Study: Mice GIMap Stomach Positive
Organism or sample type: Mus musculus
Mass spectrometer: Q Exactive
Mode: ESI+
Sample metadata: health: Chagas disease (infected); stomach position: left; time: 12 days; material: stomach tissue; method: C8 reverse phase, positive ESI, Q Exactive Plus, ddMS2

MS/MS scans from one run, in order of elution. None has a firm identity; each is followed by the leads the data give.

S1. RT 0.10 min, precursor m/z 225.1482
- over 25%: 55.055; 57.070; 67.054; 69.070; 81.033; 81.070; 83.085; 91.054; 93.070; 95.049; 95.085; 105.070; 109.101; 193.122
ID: Precursor loses CH4O to 193.122. Small ions: 109.101 C8H13+, 105.070 C8H9+, 95.085 C7H11+, 95.049 C6H7O+, 93.070 C7H9+, 91.054 C7H7+, 83.085 C6H11+, 81.070 C6H9+, 81.033 C5H5O+, 69.070 C5H9+, 67.054 C5H7+, 57.070 C4H9+, 55.055 C4H7+. Often a marker: 91.054 (benzyl or tropylium); isomers are possible. Formula: undetermined. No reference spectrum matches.

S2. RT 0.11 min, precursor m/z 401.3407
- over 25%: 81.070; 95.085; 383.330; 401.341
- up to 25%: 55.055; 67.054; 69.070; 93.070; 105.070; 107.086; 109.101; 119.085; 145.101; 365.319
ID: [M+H]+ of C27H44O2; probably 7-Oxocholesterol, CC(C)CCCC(C)C1CCC2C3C(=O)C=C4CC(O)CCC4(C)C3CCC12C or a near isomer. Likely class: Steroids and steroid derivatives.
Structure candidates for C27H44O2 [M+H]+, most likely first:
7-Oxocholesterol, CC(C)CCCC(C)C1CCC2C3C(=O)C=C4CC(O)CCC4(C)C3CCC12C 34%
CC(C)CCCC(C)C1CCC2C3C(=O)C4OC45CCCCC5(C)C3CCC12C 6%
CC(C)CCCC(C)C1CCC2C3C(C=O)=C4CC(O)CCC4(C)C3CCC12C 4%
CC(C)CCCC(C)C1CCC2C3C(=O)C=C4CCCC(O)C4(C)C3CCC12C 4%
CC(C)CCCC(C)C1CCC2C3=C(CCC21C)C1(C)CCC(O)CC1C(=O)C3 (in silico) 3%
none of these 49%
Peak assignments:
401.341 = C27H45O2+ precursor
383.330 = C27H43O+ (H2O lost)
365.319 = C27H41+ (2 H2O lost)
145.101 = C11H13+
119.085 = C9H11+
109.101 = C8H13+
107.086 = C8H11+
105.070 = C8H9+
95.085 = C7H11+
93.070 = C7H9+
81.070 = C6H9+
69.070 = C5H9+
67.054 = C5H7+
55.055 = C4H7+

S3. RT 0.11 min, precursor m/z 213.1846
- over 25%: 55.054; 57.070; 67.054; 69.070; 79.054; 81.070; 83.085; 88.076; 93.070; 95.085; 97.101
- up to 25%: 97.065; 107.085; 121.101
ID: Small ions: 97.101 C7H13+, 97.065 C6H9O+, 95.085 C7H11+, 83.085 C6H11+, 81.070 C6H9+, 69.070 C5H9+, 67.054 C5H7+, 57.070 C4H9+, 55.054 C4H7+. Formula: undetermined. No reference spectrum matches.

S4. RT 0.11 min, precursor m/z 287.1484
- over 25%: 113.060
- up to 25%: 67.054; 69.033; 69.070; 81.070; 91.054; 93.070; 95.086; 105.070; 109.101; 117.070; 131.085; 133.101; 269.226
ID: Tentatively C=C(C)C(=O)OCCOCCOCCOC(=O)C(=C)C or a related isomer (C14H22O6, [M+H]+). Likely class: Carboxylic acids and derivatives.
Structure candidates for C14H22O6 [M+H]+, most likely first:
C=C(C)C(=O)OCCOCCOCCOC(=O)C(=C)C 43%
none of these 57%
Peak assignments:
131.085 = C10H11+ (C4H12O6 lost)
117.070 = C9H9+ (C5H14O6 lost)
113.060 = C6H9O2+ (C8H14O4 lost)
105.070 = C8H9+ (C6H14O6 lost)
95.086 = C7H11+ (C7H12O6 lost)
93.070 = C7H9+ (C7H14O6 lost)
91.054 = C7H7+ (C7H16O6 lost)
81.070 = C6H9+
69.033 = C4H5O+
67.054 = C5H7+

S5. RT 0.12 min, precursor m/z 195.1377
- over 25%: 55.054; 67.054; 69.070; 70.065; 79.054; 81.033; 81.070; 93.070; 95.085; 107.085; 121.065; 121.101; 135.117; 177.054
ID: Precursor loses C2H4O2 to 135.117. Small ions: 135.117 C10H15+, 121.101 C9H13+, 121.065 C8H9O+, 107.085 C8H11+, 95.085 C7H11+, 93.070 C7H9+, 81.070 C6H9+, 81.033 C5H5O+, 79.054 C6H7+, 69.070 C5H9+, 67.054 C5H7+, 55.054 C4H7+. Formula: undetermined. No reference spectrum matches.

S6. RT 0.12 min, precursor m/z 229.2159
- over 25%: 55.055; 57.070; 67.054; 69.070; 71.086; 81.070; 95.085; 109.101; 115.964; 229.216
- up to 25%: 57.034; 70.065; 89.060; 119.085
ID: Small ions: 89.060 C4H9O2+, 71.086 C5H11+, 69.070 C5H9+, 57.070 C4H9+, 57.034 C3H5O+, 55.055 C4H7+. Often a marker: 89.060 (polyethylene glycol unit); isomers are possible. Formula: undetermined. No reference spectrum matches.

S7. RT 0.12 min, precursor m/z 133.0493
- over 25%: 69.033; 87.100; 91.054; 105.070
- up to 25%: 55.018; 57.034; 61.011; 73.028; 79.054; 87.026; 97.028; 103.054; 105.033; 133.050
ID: Ion formula probably C5H9O4+. Much of the strong signal is not assigned to this ion.

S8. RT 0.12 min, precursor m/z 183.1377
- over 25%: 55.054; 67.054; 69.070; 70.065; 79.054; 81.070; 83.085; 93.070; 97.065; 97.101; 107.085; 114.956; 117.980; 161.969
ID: Small ions: 107.085 C8H11+, 97.101 C7H13+, 97.065 C6H9O+, 93.070 C7H9+, 83.085 C6H11+, 81.070 C6H9+, 79.054 C6H7+, 69.070 C5H9+, 67.054 C5H7+, 55.054 C4H7+. Formula: undetermined. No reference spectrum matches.

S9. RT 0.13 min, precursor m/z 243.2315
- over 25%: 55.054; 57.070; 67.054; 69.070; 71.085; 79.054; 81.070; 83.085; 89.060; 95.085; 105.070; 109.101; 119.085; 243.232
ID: Small ions: 89.060 C4H9O2+, 83.085 C6H11+, 71.085 C5H11+, 69.070 C5H9+, 57.070 C4H9+, 55.054 C4H7+. Often a marker: 89.060 (polyethylene glycol unit); isomers are possible. Formula: undetermined. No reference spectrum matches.

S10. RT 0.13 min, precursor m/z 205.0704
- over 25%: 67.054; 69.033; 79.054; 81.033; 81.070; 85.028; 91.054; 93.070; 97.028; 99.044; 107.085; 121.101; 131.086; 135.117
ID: Formula candidates: C8H13O6+ (score 0.60, explains 81%). Under C8H13O6+: main product ions: 99.044 C5H7O2+, 97.028 C5H5O2+, 93.070 C7H9+, 91.054 C7H7+, 85.028 C4H5O2+, 81.070 C6H9+, 81.033 C5H5O+, 79.054 C6H7+, 69.033 C4H5O+, 67.054 C5H7+. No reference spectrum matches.

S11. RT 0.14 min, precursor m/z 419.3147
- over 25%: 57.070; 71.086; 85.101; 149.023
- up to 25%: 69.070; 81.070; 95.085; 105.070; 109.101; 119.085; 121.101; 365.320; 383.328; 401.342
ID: Tentatively Diisononyl phthalate, CC(C)CCCCCCOC(=O)c1ccccc1C(=O)OCCCCCCC(C)C or a related isomer (C26H42O4, [M+H]+). Likely class: Benzene and substituted derivatives.
Structure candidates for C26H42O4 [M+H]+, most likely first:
Diisononyl phthalate, CC(C)CCCCCCOC(=O)c1ccccc1C(=O)OCCCCCCC(C)C 60%
Bis(3,5,5-trimethylhexyl) phthalate, CC(CCOC(=O)c1ccccc1C(=O)OCCC(C)CC(C)(C)C)CC(C)(C)C 4%
none of these 36%
Peak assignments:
149.023 = C8H5O3+
121.101 = C9H13+
119.085 = C9H11+
109.101 = C8H13+
105.070 = C8H9+
95.085 = C7H11+
85.101 = C6H13+
81.070 = C6H9+
71.086 = C5H11+
69.070 = C5H9+
57.070 = C4H9+

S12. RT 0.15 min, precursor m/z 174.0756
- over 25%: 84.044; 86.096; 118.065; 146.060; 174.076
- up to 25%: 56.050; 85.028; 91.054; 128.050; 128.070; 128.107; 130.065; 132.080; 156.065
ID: The ion is C7H12NO4+.

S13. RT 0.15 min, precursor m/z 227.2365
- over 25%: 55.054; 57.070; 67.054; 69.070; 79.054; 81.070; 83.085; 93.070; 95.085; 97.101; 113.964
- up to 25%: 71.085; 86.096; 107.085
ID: Small ions: 97.101 C7H13+, 83.085 C6H11+, 71.085 C5H11+, 69.070 C5H9+, 57.070 C4H9+, 55.054 C4H7+. Formula: undetermined. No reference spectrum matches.

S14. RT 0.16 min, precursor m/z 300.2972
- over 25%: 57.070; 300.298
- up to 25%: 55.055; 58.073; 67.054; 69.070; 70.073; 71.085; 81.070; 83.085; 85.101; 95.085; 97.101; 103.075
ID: Likely formula C19H38O2 ([M+H]+, ion C19H39O2+). What was isolated is the M+1 isotope of that ion.

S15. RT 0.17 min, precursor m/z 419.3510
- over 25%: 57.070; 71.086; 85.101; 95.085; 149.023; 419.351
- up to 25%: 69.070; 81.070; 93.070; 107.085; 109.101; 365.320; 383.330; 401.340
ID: Likely formula C27H46O3 ([M+H]+, ion C27H47O3+). Likely class: Steroids and steroid derivatives.
Structure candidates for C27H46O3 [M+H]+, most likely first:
7alpha,25-dihydroxycholesterol, CC(CCCC(C)(C)O)C1CCC2C3C(O)C=C4CC(O)CCC4(C)C3CCC12C 25%
CC(C)CCCC(C)C1CCC2C3CC(=O)C4CC(O)C(O)CC4(C)C3CCC12C 8%
CC(C)CCCC(C)C1CCC2C3CC4OC45C(O)C(O)CCC5(C)C3CCC12C 7%
CC(C)CCCC(C)C1CCC2C3C(O)C=C4CC(O)C(O)CC4(C)C3CCC12C 6%
CC(C)CCCC(C)C1CCC2C3CC(=O)C4C(O)C(O)CCC4(C)C3CCC12C 5%
none of these 49%
Peak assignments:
419.351 = C27H47O3+ precursor
401.340 = C27H45O2+ (H2O lost)
383.330 = C27H43O+ (2 H2O lost)
365.320 = C27H41+ (3 H2O lost)
109.101 = C8H13+
107.085 = C8H11+
95.085 = C7H11+
93.070 = C7H9+
85.101 = C6H13+
81.070 = C6H9+
71.086 = C5H11+
69.070 = C5H9+
57.070 = C4H9+

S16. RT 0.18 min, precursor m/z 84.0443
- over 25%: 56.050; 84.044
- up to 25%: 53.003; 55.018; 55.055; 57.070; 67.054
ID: Likely formula C4H5NO ([M+H]+, ion C4H6NO+).
Peak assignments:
84.044 = C4H6NO+ precursor
56.050 = C3H6N+ (CO lost)

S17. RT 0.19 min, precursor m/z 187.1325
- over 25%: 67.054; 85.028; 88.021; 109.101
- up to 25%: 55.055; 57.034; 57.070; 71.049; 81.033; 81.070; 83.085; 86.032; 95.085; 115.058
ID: Small ions: 109.101 C8H13+, 95.085 C7H11+, 85.028 C4H5O2+, 83.085 C6H11+, 81.070 C6H9+, 71.049 C4H7O+, 67.054 C5H7+, 57.070 C4H9+, 57.034 C3H5O+, 55.055 C4H7+. Formula: undetermined. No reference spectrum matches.

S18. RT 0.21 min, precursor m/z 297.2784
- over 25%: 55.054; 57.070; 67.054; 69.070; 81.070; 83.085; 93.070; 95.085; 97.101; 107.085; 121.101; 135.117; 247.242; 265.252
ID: Tentatively the lipid FA 18:1 methyl ester (C19H36O2, [M+H]+).
Peak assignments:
265.252 = C18H33O+ (CH4O lost)
247.242 = C18H31+ (CH6O2 lost)
135.117 = C10H15+ (C9H22O2 lost)
121.101 = C9H13+ (C10H24O2 lost)
107.085 = C8H11+ (C11H26O2 lost)
97.101 = C7H13+
95.085 = C7H11+
93.070 = C7H9+
83.085 = C6H11+
81.070 = C6H9+
69.070 = C5H9+
67.054 = C5H7+
57.070 = C4H9+
55.054 = C4H7+

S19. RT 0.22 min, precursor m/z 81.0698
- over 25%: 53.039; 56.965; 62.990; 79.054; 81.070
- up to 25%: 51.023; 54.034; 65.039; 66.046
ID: The ion is C6H9+. May be an in-source fragment.

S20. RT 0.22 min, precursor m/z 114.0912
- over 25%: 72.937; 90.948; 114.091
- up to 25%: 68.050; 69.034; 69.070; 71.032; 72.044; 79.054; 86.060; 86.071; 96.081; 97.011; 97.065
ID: Likely formula C6H11NO ([M+H]+, ion C6H12NO+).

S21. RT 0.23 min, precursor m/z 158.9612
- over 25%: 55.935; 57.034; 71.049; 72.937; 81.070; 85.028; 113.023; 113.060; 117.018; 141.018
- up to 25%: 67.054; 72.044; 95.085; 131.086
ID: Likely iron adduct ion: FeC3H5NO3+. This scan alone may not settle the call.

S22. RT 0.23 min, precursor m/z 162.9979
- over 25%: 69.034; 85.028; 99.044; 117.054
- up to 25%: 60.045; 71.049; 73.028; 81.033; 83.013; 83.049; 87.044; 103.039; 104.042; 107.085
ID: Reads as inorganic or metal-containing ion. This scan alone may not settle the call.

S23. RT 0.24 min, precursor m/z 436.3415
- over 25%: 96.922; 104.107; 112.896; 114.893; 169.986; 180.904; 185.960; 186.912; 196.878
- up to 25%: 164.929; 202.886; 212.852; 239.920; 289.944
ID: Ion formula probably C26H46NO4+. This scan alone may not settle the call. Much of the strong signal is not assigned to this ion.

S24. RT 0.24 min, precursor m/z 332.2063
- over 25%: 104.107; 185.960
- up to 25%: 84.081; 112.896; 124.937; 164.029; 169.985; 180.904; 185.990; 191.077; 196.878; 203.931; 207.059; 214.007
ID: Small ions: 104.107 C5H14NO+, 84.081 C5H10N+. Often a marker: 104.107 (choline); isomers are possible. Formula: undetermined. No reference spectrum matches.

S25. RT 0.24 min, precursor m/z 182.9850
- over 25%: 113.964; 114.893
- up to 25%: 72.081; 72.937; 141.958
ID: Reads as inorganic or metal-containing ion.

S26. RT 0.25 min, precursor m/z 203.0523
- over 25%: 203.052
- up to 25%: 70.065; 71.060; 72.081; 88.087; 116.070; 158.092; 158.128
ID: Small ions: 71.060 C3H7N2+. Formula: undetermined. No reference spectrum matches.

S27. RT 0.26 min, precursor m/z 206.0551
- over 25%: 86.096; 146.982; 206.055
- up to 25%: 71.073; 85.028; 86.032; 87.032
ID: [M+Na]+ of C5H14NO4P, probably Phosphocholine, C[N+](C)(C)CCOP(=O)([O-])O. Likely class: Organic phosphoric acids and derivatives.
Structure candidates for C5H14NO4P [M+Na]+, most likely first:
Phosphocholine, C[N+](C)(C)CCOP(=O)([O-])O 90%
none of these 10%
Peak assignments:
206.055 = C5H14NNaO4P+ precursor
146.982 = C2H5NaO4P+ (C3H9N lost)
86.096 = C5H12N+ (H2NaO4P lost)

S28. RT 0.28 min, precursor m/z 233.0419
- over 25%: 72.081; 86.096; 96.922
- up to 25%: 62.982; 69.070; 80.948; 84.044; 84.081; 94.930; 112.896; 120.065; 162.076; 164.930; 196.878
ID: Small ions: 84.081 C5H10N+, 72.081 C4H10N+. Formula: undetermined. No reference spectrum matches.

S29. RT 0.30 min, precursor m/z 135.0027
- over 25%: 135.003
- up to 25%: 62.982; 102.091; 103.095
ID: Ion formula probably C2H3N2O5+. May be an in-source fragment.
